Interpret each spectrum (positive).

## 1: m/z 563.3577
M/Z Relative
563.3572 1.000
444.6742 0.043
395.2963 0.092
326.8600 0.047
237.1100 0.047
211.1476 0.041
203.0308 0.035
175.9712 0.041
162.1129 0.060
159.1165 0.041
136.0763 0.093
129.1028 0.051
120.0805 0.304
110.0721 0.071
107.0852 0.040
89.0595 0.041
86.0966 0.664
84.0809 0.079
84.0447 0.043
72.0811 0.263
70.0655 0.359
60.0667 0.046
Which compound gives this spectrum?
Small ions: 162.1129 C7H16NO3+, 159.1165 C12H15+, 136.0763 C8H10NO+, 129.1028 C6H13N2O+, 120.0805 C8H10N+, 107.0852 C8H11+, 89.0595 C4H9O2+, 86.0966 C5H12N+, 84.0809 C5H10N+, 84.0447 C4H6NO+, 72.0811 C4H10N+, 70.0655 C4H8N+. RT 220 s.

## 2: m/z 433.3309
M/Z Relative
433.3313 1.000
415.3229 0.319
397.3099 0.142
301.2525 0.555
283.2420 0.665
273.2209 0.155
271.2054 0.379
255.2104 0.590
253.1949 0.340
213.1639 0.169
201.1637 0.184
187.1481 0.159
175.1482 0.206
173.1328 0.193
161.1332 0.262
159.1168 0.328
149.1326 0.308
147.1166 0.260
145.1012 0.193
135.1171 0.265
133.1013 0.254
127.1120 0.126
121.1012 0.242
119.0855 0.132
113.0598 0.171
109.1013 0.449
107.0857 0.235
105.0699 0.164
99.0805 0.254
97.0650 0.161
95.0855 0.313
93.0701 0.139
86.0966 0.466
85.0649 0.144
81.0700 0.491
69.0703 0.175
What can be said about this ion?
Losses from the precursor: 2 H2O to 397.3099. Small ions: 173.1328 C13H17+, 161.1332 C12H17+, 159.1168 C12H15+, 149.1326 C11H17+, 147.1166 C11H15+, 145.1012 C11H13+, 135.1171 C10H15+, 133.1013 C10H13+, 127.1120 C8H15O+, 121.1012 C9H13+, 119.0855 C9H11+, 113.0598 C6H9O2+, 109.1013 C8H13+, 107.0857 C8H11+, 105.0699 C8H9+, 99.0805 C6H11O+, 97.0650 C6H9O+, 95.0855 C7H11+, 93.0701 C7H9+, 86.0966 C5H12N+, 85.0649 C5H9O+, 81.0700 C6H9+, 69.0703 C5H9+. RT 224 s.

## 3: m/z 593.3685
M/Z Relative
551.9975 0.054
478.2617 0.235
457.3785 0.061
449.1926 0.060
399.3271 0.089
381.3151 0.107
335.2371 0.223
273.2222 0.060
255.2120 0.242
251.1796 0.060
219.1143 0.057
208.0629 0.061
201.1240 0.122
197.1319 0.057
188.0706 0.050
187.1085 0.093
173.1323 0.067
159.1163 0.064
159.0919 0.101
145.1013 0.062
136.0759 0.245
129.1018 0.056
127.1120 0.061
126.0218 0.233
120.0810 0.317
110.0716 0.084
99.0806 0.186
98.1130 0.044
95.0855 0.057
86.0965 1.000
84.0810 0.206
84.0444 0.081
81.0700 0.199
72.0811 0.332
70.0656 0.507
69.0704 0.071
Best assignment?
Small ions: 173.1323 C13H17+, 159.1163 C12H15+, 159.0919 C10H11N2+, 145.1013 C11H13+, 136.0759 C8H10NO+, 127.1120 C8H15O+, 120.0810 C8H10N+, 110.0716 C5H8N3+, 99.0806 C6H11O+, 95.0855 C7H11+, 86.0965 C5H12N+, 84.0810 C5H10N+, 84.0444 C4H6NO+, 81.0700 C6H9+, 72.0811 C4H10N+, 70.0656 C4H8N+, 69.0704 C5H9+. RT 221 s.

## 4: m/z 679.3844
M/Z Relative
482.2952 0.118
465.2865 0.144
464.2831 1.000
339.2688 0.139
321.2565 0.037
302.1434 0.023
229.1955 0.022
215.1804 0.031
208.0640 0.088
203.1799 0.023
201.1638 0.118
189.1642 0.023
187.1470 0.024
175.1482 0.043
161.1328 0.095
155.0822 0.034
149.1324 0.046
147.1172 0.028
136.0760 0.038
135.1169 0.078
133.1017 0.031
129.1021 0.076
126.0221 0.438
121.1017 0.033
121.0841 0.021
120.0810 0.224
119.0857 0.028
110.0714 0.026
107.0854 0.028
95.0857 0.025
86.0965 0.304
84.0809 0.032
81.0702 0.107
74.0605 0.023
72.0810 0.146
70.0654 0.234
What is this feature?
C32H59N2O11S+; most likely C32H55NO11S as [M+NH4]+. No structure assigned. RT 224 s.
Annotated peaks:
70.0654 C4H8N+
72.0810 C4H10N+
81.0702 C6H9+
86.0965 C5H12N+
120.0810 C8H10N+
126.0221 C2H8NO3S+
129.1021 C6H13N2O+
135.1169 C10H15+
149.1324 C11H17+
161.1328 C12H17+
175.1482 C13H19+
201.1638 C15H21+
208.0640 C7H14NO4S+
339.2688 C24H35O+
Chance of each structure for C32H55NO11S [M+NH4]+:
CC(CCC(=O)NCCS(=O)(=O)O)C1CCC2C3C(O)CC4CC(OC5OC(CO)C(O)C(O)C5O)CCC4(C)C3CCC12C (in silico), p=12%
CC(CCC(=O)NCCS(=O)(=O)O)C1CCC2C3C(OC4OC(CO)C(O)C(O)C4O)CC4CC(O)CCC4(C)C3CCC12C (in silico), p=5%
none of these, p=83%

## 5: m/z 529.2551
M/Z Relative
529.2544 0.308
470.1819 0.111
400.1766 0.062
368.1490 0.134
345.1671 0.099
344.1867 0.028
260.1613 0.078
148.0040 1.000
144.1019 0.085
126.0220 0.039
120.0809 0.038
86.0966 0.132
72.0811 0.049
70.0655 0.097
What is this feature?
Ion formula probably C23H42N2NaO8S+. Another ion of the same compound would help confirm this. RT 219 s.
Annotated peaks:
70.0655 C4H8N+
72.0811 C4H10N+
86.0966 C5H12N+
144.1019 C7H14NO2+
260.1613 C14H23NNaO2+
368.1490 C16H27NNaO5S+
400.1766 C17H31NNaO6S+
470.1819 C20H33NNaO8S+ (C3H9N lost)
529.2544 C23H42N2NaO8S+ precursor

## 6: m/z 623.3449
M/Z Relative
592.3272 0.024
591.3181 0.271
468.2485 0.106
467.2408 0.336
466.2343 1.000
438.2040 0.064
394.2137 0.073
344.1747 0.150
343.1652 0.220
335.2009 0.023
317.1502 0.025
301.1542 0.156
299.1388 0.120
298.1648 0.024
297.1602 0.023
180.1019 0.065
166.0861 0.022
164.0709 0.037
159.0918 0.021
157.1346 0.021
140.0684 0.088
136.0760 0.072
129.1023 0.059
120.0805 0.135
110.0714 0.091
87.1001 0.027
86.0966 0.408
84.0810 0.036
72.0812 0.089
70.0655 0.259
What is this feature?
Ion formula probably C34H47N4O7+. A better scan would help confirm this. RT 224 s.
Annotated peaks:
70.0655 C4H8N+
72.0812 C4H10N+
86.0966 C5H12N+
110.0714 C5H8N3+
120.0805 C8H10N+
129.1023 C6H13N2O+
136.0760 C8H10NO+
180.1019 C10H14NO2+
299.1388 C17H19N2O3+
301.1542 C17H21N2O3+
343.1652 C19H23N2O4+
344.1747 C22H22N3O+
394.2137 C23H28N3O3+
466.2343 C26H32N3O5+
467.2408 C26H33N3O5+•
468.2485 C26H34N3O5+
591.3181 C33H43N4O6+ (CH4O lost)

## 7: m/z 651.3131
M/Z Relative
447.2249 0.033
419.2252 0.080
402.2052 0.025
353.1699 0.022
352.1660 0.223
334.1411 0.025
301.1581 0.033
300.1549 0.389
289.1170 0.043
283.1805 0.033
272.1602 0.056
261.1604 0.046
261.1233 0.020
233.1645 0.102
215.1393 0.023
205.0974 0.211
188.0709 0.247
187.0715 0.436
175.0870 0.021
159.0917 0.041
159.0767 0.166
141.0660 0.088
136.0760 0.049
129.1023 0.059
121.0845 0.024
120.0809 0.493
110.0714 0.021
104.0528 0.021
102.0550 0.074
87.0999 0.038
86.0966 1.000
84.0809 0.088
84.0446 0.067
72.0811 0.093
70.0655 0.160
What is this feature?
Small ions: 159.0767 C6H11N2O3+, 141.0660 C6H9N2O2+, 129.1023 C6H13N2O+, 120.0809 C8H10N+, 102.0550 C4H8NO2+, 86.0966 C5H12N+, 84.0809 C5H10N+, 84.0446 C4H6NO+, 72.0811 C4H10N+, 70.0655 C4H8N+. RT 223 s.

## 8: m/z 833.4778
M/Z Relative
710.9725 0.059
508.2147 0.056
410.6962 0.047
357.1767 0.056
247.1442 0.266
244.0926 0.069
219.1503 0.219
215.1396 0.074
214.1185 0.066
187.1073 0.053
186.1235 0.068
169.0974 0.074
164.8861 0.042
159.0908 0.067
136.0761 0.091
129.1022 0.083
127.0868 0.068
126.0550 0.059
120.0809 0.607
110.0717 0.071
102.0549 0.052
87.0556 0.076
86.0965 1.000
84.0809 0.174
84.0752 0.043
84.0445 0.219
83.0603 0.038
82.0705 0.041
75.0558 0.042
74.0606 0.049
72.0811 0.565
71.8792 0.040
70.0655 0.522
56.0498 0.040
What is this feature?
Small ions: 169.0974 C8H13N2O2+, 136.0761 C8H10NO+, 129.1022 C6H13N2O+, 127.0868 C6H11N2O+, 126.0550 C6H8NO2+, 120.0809 C8H10N+, 102.0549 C4H8NO2+, 87.0556 C3H7N2O+, 86.0965 C5H12N+, 84.0809 C5H10N+, 84.0445 C4H6NO+, 72.0811 C4H10N+, 70.0655 C4H8N+. RT 223 s.
